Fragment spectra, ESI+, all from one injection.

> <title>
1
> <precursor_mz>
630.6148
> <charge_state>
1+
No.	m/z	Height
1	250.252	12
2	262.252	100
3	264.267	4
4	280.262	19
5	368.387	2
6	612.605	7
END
A weak lead: Cer 42:2;O2, C42H81NO3, [M+H-H2O]+. (p = 0.65). Observed at 3777 s.

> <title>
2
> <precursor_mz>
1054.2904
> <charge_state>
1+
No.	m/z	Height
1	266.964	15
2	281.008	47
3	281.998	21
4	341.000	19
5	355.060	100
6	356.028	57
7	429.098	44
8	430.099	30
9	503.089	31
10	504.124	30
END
Reads as siloxane background ion. This scan alone may not settle the call. (p = 0.93). Observed at 4042 s.

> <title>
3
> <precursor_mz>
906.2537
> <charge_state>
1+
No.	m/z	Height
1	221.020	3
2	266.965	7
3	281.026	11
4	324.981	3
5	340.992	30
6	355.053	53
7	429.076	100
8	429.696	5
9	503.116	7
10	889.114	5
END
Reads as siloxane background ion. This scan alone may not settle the call. (p = 0.93). Observed at 3913 s.

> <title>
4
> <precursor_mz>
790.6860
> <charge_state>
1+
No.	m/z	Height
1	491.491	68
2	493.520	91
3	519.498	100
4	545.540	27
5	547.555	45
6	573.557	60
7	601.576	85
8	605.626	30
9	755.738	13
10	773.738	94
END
Ion formula C49H92NO6+; adduct and structure open. Likely class: Glycerolipids. This scan alone may not settle the call. (p = 0.97). Observed at 3999 s.

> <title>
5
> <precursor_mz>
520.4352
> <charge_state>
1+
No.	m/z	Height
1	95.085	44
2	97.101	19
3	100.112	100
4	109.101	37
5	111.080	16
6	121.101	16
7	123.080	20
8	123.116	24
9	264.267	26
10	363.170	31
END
By mass alone: 109.101 C8H13+, 100.112 C6H14N+, 95.085 C7H11+. Formula candidates: C29H62NO4S+ 0.11. Observed at 3867 s.

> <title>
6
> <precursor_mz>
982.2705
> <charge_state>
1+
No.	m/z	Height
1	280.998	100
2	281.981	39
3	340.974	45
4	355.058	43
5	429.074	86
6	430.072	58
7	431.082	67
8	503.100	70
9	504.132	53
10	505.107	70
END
Reads as siloxane background ion. This scan alone may not settle the call. (p = 0.93). Observed at 3985 s.

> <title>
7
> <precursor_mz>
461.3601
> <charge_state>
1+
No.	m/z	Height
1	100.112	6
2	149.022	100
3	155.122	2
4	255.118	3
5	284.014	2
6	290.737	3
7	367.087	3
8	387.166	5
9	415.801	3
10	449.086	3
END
Ion C29H49O4+, likely [M+H]+ of C29H48O4; structure open. (p = 0.91). Observed at 3641 s.
Candidates for C29H48O4 [M+H]+, with the chance of each: 1-O-decyl 2-O-undecyl benzene-1,2-dicarboxylate, CCCCCCCCCCCOC(=O)c1ccccc1C(=O)OCCCCCCCCCC 0.16; 2-henicosoxycarbonylbenzoic acid, CCCCCCCCCCCCCCCCCCCCCOC(=O)c1ccccc1C(=O)O 0.10; 2-O-heptan-2-yl 1-O-tetradecyl benzene-1,2-dicarboxylate, CCCCCCCCCCCCCCOC(=O)c1ccccc1C(=O)OC(C)CCCCC 0.03; something else 0.71

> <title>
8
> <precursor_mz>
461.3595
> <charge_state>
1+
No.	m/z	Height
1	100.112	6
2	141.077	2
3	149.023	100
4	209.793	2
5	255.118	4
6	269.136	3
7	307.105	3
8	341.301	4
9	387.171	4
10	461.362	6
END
Ion C29H49O4+, likely [M+H]+ of C29H48O4; structure open. (p = 0.91). Observed at 3708 s.
Candidates for C29H48O4 [M+H]+, with the chance of each: 1-O-decyl 2-O-undecyl benzene-1,2-dicarboxylate, CCCCCCCCCCCOC(=O)c1ccccc1C(=O)OCCCCCCCCCC 0.16; 2-henicosoxycarbonylbenzoic acid, CCCCCCCCCCCCCCCCCCCCCOC(=O)c1ccccc1C(=O)O 0.10; 2-O-heptan-2-yl 1-O-tetradecyl benzene-1,2-dicarboxylate, CCCCCCCCCCCCCCOC(=O)c1ccccc1C(=O)OC(C)CCCCC 0.03; something else 0.71

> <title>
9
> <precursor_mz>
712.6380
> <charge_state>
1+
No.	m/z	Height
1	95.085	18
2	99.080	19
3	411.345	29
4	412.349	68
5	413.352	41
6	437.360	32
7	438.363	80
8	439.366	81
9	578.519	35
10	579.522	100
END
Tentative composition C43H86NO6+. Observed at 3898 s.

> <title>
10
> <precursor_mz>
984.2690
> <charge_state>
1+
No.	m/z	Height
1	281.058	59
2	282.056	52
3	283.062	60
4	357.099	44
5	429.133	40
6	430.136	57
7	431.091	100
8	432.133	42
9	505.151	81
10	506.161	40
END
Reads as siloxane background ion. This scan alone may not settle the call. (p = 0.93). Observed at 3986 s.

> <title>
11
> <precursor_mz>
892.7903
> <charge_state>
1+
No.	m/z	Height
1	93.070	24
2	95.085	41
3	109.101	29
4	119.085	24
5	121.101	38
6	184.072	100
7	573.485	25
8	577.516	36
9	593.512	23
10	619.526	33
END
By mass alone: 121.101 C9H13+, 109.101 C8H13+, 95.085 C7H11+. Observed at 4026 s.

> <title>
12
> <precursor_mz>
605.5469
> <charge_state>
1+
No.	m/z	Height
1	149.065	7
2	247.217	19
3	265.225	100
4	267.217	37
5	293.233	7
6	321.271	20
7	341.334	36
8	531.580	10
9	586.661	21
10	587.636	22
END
Ion formula C39H73O4+; adduct and structure open. This scan alone may not settle the call. Some main peaks are unassigned, so the spectrum may be mixed. Observed at 3696 s.

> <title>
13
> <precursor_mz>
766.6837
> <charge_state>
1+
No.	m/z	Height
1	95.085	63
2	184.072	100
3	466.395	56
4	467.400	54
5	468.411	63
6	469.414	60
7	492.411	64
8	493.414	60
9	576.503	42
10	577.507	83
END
By mass alone: 95.085 C7H11+. Observed at 3994 s.

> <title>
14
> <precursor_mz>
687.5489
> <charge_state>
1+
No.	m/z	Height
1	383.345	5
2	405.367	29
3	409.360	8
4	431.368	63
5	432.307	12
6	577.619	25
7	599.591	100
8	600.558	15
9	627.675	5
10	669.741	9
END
Ion formula C41H76NaO6+; adduct and structure open. This scan alone may not settle the call. Observed at 3809 s.

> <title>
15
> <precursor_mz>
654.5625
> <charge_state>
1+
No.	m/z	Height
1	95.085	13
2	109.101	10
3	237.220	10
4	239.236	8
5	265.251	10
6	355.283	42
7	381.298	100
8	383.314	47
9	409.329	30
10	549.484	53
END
Fragment formulas: 549.484 C35H65O4+, 409.329 C25H45O4+, 383.314 C23H43O4+, 381.298 C23H41O4+, 355.283 C21H39O4+, 95.085 C7H11+. Tentative composition C39H76NO6+. Observed at 3652 s.

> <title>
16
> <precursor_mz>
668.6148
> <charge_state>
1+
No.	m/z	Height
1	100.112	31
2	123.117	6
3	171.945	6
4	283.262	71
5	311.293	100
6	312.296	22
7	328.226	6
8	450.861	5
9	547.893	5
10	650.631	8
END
Tentative composition C41H82NO5+. (p = 0.64). Observed at 3701 s.

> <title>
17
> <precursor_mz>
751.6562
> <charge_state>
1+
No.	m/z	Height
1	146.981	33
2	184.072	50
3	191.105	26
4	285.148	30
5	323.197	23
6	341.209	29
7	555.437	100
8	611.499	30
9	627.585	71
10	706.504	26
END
Unassigned. Observed at 3906 s.

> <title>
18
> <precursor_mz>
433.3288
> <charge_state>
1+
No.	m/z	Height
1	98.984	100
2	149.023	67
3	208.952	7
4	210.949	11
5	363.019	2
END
Tentative composition C27H45O4+. Some main peaks are unassigned, so the spectrum may be mixed. Observed at 3941 s.

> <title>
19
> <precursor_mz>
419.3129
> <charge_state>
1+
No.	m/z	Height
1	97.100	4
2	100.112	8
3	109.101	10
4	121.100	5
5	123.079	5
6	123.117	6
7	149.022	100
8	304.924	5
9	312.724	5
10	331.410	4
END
Fragments: 149.022 C8H5O3+, 123.117 C9H15+, 121.100 C9H13+, 109.101 C8H13+. Ion C26H43O4+, likely [M+H]+ of C26H42O4; structure open. (p = 0.81). Observed at 3753 s.
Candidates for C26H42O4 [M+H]+, with the chance of each: Diisononyl phthalate, CC(C)CCCCCCOC(=O)c1ccccc1C(=O)OCCCCCCC(C)C 0.08; Octyl decyl phthalate, CCCCCCCCCCOC(=O)c1ccccc1C(=O)OCCCCCCCC 0.05; 1-O-dodecyl 2-O-(4-methylpentyl) benzene-1,2-dicarboxylate, CCCCCCCCCCCCOC(=O)c1ccccc1C(=O)OCCCC(C)C 0.03; Dinonyl phthalate, CCCCCCCCCOC(=O)c1ccccc1C(=O)OCCCCCCCCC 0.03; something else 0.81

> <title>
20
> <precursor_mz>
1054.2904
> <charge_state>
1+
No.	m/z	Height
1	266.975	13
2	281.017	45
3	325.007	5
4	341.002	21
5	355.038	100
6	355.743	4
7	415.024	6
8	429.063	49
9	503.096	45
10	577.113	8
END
Reads as siloxane background ion. This scan alone may not settle the call. (p = 0.93). Observed at 4043 s.

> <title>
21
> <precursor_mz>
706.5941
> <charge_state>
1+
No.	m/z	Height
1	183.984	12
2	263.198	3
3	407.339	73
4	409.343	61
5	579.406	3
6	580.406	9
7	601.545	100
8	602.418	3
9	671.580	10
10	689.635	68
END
Ion formula C43H80NO6+; adduct and structure open. This scan alone may not settle the call. Observed at 3703 s.

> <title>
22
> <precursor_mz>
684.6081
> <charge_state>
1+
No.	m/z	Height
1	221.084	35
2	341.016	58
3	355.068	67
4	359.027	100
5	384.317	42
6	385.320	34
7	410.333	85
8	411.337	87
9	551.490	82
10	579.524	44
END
No confident match or formula. Observed at 3789 s.

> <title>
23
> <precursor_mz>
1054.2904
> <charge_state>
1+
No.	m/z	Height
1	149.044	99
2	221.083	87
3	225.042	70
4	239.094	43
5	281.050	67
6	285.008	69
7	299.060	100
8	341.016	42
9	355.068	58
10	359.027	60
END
By mass alone: 149.044 C5H9O5+. Observed at 4042 s.

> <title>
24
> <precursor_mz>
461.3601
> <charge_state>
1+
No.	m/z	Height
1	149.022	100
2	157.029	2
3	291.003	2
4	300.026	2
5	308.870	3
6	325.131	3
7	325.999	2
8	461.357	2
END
Tentative composition C29H49O4+. Likely class: Benzene and substituted derivatives. (p = 0.72). Observed at 3835 s.

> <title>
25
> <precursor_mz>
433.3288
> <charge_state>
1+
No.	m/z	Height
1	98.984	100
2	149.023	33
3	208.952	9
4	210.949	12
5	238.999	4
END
Tentative composition C27H45O4+. Some main peaks are unassigned, so the spectrum may be mixed. Observed at 3610 s.

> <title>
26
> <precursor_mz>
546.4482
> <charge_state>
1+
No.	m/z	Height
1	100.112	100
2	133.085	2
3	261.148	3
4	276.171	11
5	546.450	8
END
Tentative composition C34H60NO4+. This scan alone may not settle the call. (p = 0.74). Observed at 3840 s.

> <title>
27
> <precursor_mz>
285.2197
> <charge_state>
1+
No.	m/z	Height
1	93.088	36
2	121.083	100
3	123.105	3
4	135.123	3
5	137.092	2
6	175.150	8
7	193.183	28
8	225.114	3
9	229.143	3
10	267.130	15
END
Ion formula C20H29O+; adduct and structure open. This scan alone may not settle the call. Some main peaks are unassigned, so the spectrum may be mixed. Observed at 3711 s.

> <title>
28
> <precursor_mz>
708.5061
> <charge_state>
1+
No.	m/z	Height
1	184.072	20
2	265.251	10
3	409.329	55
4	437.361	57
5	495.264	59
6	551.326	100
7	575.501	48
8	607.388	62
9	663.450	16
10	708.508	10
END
Mass differences fit C2H7N to 663.450. Main product ions: 607.388 C43H52NaO+, 551.326 C39H44NaO+, 495.264 C35H36NaO+, 184.072 C10H11NNaO+. Tentative composition C49H67NNaO+. (p = 0.60). Observed at 3795 s.

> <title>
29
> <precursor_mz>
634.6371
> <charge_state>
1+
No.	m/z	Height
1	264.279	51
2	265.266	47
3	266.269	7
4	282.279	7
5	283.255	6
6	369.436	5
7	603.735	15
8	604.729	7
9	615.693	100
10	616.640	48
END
Tentative composition C42H82NO2+. What was isolated is the M+2 isotope of that ion. Observed at 3856 s.

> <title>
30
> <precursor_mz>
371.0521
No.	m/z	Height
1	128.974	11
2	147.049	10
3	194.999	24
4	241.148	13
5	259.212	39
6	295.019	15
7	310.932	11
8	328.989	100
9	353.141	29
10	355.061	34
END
Reads as metal adduct ion. This scan alone may not settle the call. (p = 0.76). Observed at 3751 s.

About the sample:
Organism: Mus musculus
Acquired on: LTQ Orbitrap Velos Pro
Material: lung
Time: 1 days
Method: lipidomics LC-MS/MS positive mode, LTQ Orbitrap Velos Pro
Dataset: Mouse lung lipidomics response to a wild type infectious clone of H7N9 Influenza virus and mutants
